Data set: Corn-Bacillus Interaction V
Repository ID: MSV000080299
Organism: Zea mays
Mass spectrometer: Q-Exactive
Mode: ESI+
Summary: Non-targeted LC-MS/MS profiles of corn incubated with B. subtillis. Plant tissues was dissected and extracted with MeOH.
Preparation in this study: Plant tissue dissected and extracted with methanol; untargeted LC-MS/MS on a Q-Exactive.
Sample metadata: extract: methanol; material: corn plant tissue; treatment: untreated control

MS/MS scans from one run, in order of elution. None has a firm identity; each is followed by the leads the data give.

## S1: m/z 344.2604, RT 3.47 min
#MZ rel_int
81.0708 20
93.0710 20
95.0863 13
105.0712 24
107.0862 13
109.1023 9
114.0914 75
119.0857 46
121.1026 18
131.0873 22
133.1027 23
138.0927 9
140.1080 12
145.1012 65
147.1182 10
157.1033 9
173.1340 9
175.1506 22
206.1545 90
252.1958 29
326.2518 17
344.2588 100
Best ion formula, uncertain: C22H34NO2+.
Peaks: 344.2588 precursor; 252.1958 C15H26NO2+ loss of C7H8; 206.1545 C13H20NO+; 145.1012 C11H13+; 140.1080 C8H14NO+; 119.0857 C9H11+; 114.0914 C6H12NO+; 107.0862 C8H11+; 95.0863 C7H11+; 81.0708 C6H9+

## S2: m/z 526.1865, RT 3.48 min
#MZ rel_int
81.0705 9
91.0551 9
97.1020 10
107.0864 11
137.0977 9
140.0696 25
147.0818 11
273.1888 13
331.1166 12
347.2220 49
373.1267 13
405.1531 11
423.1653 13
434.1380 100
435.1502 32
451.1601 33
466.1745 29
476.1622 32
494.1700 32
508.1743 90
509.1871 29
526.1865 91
Losses from the precursor: H2O to 508.1743. Small ions: 107.0864 C8H11+, 97.1020 C7H13+, 91.0551 C7H7+, 81.0705 C6H9+. Formula: undetermined. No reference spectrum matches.

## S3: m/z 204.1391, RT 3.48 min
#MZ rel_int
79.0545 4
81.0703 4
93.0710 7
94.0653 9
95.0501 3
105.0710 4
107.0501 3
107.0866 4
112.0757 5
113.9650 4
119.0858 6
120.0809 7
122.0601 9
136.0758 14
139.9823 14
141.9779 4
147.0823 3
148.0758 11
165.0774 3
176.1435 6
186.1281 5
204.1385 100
Best ion formula, uncertain: C13H18NO+. This spectrum alone may not be enough to confirm it.
Peaks: 204.1385 precursor; 186.1281 C13H16N+ loss of H2O; 176.1435 C12H18N+ loss of CO; 148.0758 C9H10NO+ loss of C4H8; 136.0758 C8H10NO+ loss of C5H8; 122.0601 C7H8NO+ loss of C6H10; 120.0809 C8H10N+ loss of C5H8O; 119.0858 C9H11+ loss of C4H7NO; 112.0757 C6H10NO+ loss of C7H8; 107.0501 C7H7O+ loss of C6H11N; 95.0501 C6H7O+; 94.0653 C6H8N+; 81.0703 C6H9+; 79.0545 C6H7+

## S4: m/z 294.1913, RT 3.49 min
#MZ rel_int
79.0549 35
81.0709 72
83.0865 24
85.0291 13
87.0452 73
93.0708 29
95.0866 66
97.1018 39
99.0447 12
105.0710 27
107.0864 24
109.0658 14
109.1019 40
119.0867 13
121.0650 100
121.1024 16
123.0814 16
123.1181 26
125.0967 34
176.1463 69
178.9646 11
Small ions: 123.0814 C8H11O+, 109.1019 C8H13+, 107.0864 C8H11+, 97.1018 C7H13+, 93.0708 C7H9+, 85.0291 C4H5O2+, 79.0549 C6H7+. Formula: undetermined. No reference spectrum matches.

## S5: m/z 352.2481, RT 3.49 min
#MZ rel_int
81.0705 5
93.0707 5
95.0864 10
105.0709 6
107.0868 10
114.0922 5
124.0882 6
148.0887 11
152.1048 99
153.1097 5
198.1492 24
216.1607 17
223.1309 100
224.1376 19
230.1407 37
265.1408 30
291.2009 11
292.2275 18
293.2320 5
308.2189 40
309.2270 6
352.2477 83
The ion is C20H34NO4+. A better scan would help confirm this.

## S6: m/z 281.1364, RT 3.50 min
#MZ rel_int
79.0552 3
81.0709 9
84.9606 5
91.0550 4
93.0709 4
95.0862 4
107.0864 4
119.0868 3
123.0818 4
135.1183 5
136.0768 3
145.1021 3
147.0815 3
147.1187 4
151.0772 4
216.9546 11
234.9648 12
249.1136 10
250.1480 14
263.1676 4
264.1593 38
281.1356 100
The ion is C13H22NaO5+. A better scan would help confirm this.

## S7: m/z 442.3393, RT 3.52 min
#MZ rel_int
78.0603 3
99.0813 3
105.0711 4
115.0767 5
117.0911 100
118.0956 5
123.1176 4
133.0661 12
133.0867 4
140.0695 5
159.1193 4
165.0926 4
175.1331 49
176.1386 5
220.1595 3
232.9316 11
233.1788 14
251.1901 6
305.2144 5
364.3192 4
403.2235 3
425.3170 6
Tentatively PPG (7), CC(O)COC(C)COC(C)COC(C)COC(C)COC(C)COC(C)CO or a related isomer (C21H44O8, [M+NH4]+). This ion alone may not settle the call.
Peaks: 233.1788 C15H23NO+•; 175.1331 C9H19O3+; 123.1176 C9H15+; 117.0911 C6H13O2+

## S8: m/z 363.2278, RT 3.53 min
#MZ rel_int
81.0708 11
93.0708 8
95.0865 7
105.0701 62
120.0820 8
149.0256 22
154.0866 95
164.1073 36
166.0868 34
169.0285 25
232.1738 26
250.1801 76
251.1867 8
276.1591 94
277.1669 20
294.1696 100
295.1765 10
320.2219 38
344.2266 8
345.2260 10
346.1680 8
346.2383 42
Losses from the precursor: HNCO to 320.2219. Formula candidates: C20H31N2O4+ (score 0.54, explains 70%). If right, neutral C20H30N2O4, [M+H]+. If C20H31N2O4+: fragment formulas: 320.2219 C19H30NO3+, 294.1696 C16H24NO4+, 276.1591 C16H22NO3+, 250.1801 C15H24NO2+, 166.0868 C9H12NO2+, 164.1073 C10H14NO+, 154.0866 C8H12NO2+, 105.0701 C8H9+, 95.0865 C7H11+, 93.0708 C7H9+, 81.0708 C6H9+. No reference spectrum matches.

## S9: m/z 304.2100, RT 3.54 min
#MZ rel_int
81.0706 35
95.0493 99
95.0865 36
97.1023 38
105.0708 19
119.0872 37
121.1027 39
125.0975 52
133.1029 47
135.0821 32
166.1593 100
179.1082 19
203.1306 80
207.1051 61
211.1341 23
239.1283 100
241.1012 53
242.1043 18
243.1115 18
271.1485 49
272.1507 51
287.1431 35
Small ions: 166.1593 C11H20N+, 105.0708 C8H9+, 95.0493 C6H7O+, 81.0706 C6H9+. Formula: undetermined. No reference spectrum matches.

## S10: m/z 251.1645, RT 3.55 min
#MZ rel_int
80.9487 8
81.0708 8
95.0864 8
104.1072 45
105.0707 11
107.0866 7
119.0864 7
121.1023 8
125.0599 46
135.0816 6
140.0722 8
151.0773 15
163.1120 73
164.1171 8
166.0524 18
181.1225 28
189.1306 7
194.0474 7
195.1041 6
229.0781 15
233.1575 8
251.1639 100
Ion C15H23O3+, likely [M+H]+ of C15H22O3; structure open.
Peaks: 251.1639 precursor; 181.1225 C11H17O2+ loss of C4H6O; 163.1120 C11H15O+ loss of C4H8O2; 125.0599 C7H9O2+; 119.0864 C9H11+; 107.0866 C8H11+; 105.0707 C8H9+; 95.0864 C7H11+; 81.0708 C6H9+

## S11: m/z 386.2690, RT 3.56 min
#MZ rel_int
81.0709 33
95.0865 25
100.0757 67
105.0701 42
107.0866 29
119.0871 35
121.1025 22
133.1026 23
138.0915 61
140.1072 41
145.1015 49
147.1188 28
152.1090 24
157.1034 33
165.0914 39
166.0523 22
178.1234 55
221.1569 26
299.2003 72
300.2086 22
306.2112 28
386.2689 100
Best ion formula, uncertain: C24H36NO3+.
Peaks: 386.2689 precursor; 300.2086 C20H28O2+•; 299.2003 C20H27O2+ loss of C4H9NO; 178.1234 C11H16NO+; 165.0914 C10H13O2+; 145.1015 C11H13+; 140.1072 C8H14NO+; 138.0915 C8H12NO+; 107.0866 C8H11+; 105.0701 C8H9+; 100.0757 C5H10NO+; 95.0865 C7H11+

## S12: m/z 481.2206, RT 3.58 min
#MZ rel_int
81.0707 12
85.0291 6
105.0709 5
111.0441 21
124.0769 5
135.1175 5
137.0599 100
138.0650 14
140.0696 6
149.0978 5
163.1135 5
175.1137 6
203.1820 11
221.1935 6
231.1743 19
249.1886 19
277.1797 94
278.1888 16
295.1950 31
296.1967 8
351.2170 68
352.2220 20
Small ions: 135.1175 C10H15+, 111.0441 C6H7O2+, 85.0291 C4H5O2+, 81.0707 C6H9+. Formula: undetermined. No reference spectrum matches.

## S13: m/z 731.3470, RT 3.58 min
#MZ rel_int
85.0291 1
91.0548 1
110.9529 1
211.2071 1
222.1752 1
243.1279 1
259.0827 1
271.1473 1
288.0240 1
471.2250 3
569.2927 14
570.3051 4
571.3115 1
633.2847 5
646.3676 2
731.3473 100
Best ion formula, uncertain: C33H56NaO16+. This ion alone may not settle the call.
Peaks: 731.3473 precursor; 570.3051 C29H46O11+•; 569.2927 C27H46NaO11+; 471.2250 C23H35O10+; 259.0827 C11H15O7+; 91.0548 C7H7+; 85.0291 C4H5O2+

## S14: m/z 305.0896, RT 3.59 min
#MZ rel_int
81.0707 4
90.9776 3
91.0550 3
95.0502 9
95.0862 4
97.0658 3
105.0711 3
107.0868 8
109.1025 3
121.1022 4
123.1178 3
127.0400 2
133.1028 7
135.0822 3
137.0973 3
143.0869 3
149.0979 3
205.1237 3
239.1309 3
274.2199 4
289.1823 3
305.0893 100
Best ion formula, uncertain: C16H14N2NaO3+. A better scan would help confirm this.

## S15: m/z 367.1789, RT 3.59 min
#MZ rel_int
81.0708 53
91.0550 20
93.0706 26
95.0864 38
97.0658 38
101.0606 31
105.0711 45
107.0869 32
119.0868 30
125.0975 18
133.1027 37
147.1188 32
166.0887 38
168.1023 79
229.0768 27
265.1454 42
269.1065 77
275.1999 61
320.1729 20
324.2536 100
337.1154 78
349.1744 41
Small ions: 101.0606 C5H9O2+, 95.0864 C7H11+, 93.0706 C7H9+, 91.0550 C7H7+, 81.0708 C6H9+. Often a marker: 91.0550 (benzyl or tropylium); isomers are possible. Formula: undetermined. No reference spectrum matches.

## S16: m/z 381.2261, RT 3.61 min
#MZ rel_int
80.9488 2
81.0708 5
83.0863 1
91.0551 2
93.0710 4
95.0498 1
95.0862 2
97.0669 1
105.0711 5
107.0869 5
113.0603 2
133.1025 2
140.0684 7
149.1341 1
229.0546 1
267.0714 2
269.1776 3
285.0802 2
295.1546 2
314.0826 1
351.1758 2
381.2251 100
Best ion formula, uncertain: C21H33O6+. A better scan would help confirm this.

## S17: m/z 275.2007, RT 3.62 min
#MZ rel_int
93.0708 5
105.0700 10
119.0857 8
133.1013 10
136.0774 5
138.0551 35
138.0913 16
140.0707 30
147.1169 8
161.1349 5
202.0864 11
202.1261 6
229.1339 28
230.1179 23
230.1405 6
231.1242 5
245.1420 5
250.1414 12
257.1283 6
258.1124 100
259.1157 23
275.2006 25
The ion is C18H27O2+. A better scan would help confirm this. Much of the strong signal is not assigned to this ion.

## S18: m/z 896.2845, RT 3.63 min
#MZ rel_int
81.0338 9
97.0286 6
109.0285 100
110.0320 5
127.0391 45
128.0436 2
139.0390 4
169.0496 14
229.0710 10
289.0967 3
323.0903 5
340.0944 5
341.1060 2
Best ion formula, uncertain: C40H50NO22+. A better scan would help confirm this.
Peaks: 323.0903 C19H15O5+; 229.0710 C10H13O6+; 169.0496 C8H9O4+; 139.0390 C7H7O3+; 127.0391 C6H7O3+; 109.0285 C6H5O2+; 97.0286 C5H5O2+; 81.0338 C5H5O+

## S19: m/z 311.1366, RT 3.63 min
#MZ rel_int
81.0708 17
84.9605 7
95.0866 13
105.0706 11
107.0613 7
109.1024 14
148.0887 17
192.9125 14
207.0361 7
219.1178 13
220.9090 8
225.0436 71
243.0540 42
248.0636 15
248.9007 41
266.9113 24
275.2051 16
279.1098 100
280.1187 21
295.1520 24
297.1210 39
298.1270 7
Losses from the precursor: CH4O to 279.1098. Small ions: 105.0706 C8H9+. Formula: undetermined. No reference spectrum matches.

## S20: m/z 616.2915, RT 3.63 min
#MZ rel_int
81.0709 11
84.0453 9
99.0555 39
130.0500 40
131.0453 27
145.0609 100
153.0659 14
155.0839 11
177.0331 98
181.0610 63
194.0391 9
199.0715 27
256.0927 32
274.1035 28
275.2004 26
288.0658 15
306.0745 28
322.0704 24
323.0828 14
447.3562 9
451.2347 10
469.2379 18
Small ions: 145.0609 C5H9N2O3+, 130.0500 C5H8NO3+, 99.0555 C4H7N2O+. Formula: undetermined. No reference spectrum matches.

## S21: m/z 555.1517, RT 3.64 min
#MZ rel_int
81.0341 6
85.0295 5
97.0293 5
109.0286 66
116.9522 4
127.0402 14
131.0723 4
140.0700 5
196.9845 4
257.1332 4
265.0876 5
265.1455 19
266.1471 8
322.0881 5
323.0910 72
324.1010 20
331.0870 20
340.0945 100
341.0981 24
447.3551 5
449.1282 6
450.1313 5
Small ions: 109.0286 C6H5O2+, 81.0341 C5H5O+. Formula: undetermined. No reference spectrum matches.

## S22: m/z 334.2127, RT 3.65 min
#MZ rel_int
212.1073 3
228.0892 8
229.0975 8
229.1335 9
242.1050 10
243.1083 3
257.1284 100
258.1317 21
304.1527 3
Best ion formula, uncertain: C18H28N3O3+.
Peaks: 257.1284 C15H17N2O2+ loss of C3H11NO; 229.1335 C14H17N2O+
